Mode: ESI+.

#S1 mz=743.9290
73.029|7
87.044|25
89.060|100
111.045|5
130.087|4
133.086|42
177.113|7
Unassigned. The spectrum may be mixed. Retention time: 1.2 min. Collision energy 27.5.

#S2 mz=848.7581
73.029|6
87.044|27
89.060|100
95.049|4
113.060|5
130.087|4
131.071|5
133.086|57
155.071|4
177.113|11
Unassigned. The spectrum may be mixed. Retention time: 1.2 min. Collision energy 27.5.

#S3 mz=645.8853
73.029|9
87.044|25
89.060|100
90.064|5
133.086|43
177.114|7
No confident match or formula. The spectrum may be mixed. Retention time: 1.2 min. Collision energy 27.5.

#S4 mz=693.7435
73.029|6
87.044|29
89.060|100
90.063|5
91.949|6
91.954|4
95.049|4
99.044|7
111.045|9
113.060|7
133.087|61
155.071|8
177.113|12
Not annotated. Retention time: 1.2 min. Collision energy 27.5.

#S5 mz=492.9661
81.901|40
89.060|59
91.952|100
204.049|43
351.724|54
Reads as inorganic or metal-containing ion. Estimated probability 0.65. The spectrum may be mixed. Retention time: 1.2 min. Collision energy 27.5.

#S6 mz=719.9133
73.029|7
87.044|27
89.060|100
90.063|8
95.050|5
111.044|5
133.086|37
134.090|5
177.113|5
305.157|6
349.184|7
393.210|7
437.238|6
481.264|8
No confident match or formula. Retention time: 1.3 min. Collision energy 27.5.

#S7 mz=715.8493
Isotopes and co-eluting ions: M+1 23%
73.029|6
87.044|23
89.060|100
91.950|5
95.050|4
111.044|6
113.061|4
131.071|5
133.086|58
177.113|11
No confident match or formula. Retention time: 1.3 min. Collision energy 27.5.

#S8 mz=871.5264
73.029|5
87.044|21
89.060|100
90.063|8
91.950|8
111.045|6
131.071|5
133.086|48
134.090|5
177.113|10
No confident match or formula. Retention time: 1.3 min. Collision energy 27.5.

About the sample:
MS platform: Thermo Q Exactive Orbitrap
Run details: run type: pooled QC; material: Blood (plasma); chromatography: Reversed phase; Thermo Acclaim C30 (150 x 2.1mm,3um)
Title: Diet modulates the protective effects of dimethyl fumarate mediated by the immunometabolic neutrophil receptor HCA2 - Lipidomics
